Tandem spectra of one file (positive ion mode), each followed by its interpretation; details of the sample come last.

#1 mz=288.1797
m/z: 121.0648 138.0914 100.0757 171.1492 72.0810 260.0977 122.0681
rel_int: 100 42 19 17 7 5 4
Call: By mass alone: 171.1492 C9H19N2O+, 138.0914 C8H12NO+, 100.0757 C5H10NO+, 72.0810 C4H10N+. Formula candidates: C14H26NO5+ (58% of fragment height). Eluted at 0.4 min.

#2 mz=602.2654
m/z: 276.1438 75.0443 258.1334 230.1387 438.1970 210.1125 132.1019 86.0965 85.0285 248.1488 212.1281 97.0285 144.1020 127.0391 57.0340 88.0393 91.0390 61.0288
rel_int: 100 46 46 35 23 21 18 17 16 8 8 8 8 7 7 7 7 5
annotation: [C12H22NO6+] [C3H7O2+] [C12H20NO5+] [C11H20NO4+] [C18H32NO11+] [C11H16NO3+] [C6H14NO2+] [C5H12N+] [C4H5O2+] [C11H22NO5+] [C11H18NO3+] [C5H5O2+] [C7H14NO2+] [C6H7O3+] [C3H5O+] [C3H6NO2+] [C3H7O3+] [C2H5O2+]
Call: C24H44NO16+; most likely C24H43NO16 as [M+H]+. No structure assigned. Eluted at 0.4 min.

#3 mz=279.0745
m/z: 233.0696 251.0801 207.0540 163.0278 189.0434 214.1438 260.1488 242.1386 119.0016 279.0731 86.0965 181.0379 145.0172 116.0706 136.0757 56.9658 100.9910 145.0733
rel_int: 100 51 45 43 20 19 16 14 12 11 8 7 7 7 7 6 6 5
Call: Mass differences fit CO to 251.0801, CH2O2 to 233.0696. By mass alone: 136.0757 C8H10NO+, 116.0706 C5H10NO2+, 86.0965 C5H12N+. Eluted at 0.5 min.

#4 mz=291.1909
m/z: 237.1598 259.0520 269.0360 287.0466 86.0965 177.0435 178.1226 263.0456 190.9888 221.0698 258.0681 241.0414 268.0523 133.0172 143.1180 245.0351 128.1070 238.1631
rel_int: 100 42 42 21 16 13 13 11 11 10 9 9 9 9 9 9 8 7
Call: Composition C13H27N2O5+; not identified further. A better scan would help confirm this. Eluted at 0.5 min.

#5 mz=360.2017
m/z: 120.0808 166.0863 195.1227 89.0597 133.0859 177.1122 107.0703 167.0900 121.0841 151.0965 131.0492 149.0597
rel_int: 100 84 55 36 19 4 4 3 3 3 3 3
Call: Formula candidates: C17H30NO7+ (88% of fragment height). Under C17H30NO7+: fragments: 195.1227 C8H19O5+, 166.0863 C9H12NO2+, 89.0597 C4H9O2+. Eluted at 0.5 min.

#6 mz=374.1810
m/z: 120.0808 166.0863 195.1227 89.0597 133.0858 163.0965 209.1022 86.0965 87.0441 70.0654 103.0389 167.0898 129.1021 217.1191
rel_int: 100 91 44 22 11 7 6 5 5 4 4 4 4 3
annotation: [C8H10N+] [C9H12NO2+] [C8H19O5+] [C4H9O2+] - [C7H15O4+] [C8H17O6+] [C5H12N+] [C4H7O2+] [C4H8N+] [C4H7O3+] - - -
Call: Ion formula probably C17H28NO8+. Another ion of the same compound would help confirm this. Eluted at 0.5 min.

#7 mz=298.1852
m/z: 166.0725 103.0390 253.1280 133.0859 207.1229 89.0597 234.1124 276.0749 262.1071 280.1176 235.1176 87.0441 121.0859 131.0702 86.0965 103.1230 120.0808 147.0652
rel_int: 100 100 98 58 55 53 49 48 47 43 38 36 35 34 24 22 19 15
annotation: - [C4H7O3+] [C10H21O7+ loss of C2H7N] - [C9H19O5+ loss of C3H9NO2] [C4H9O2+] - - - - [C10H19O6+ loss of C2H9NO] [C4H7O2+] [C5H13O3+] [C6H11O3+] - - - [C6H11O4+]
Call: Ion formula probably C12H28NO7+. A better scan would help confirm this. Eluted at 0.5 min.

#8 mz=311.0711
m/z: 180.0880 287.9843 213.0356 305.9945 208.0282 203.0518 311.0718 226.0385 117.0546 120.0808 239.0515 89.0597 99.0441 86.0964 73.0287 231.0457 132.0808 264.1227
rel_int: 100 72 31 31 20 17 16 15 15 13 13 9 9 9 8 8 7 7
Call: By mass alone: 132.0808 C9H10N+, 120.0808 C8H10N+, 117.0546 C5H9O3+, 99.0441 C5H7O2+, 89.0597 C4H9O2+, 86.0964 C5H12N+, 73.0287 C3H5O2+. Eluted at 0.5 min.

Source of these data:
Source: Homo sapiens
Mass spectrometer: Q Exactive
Study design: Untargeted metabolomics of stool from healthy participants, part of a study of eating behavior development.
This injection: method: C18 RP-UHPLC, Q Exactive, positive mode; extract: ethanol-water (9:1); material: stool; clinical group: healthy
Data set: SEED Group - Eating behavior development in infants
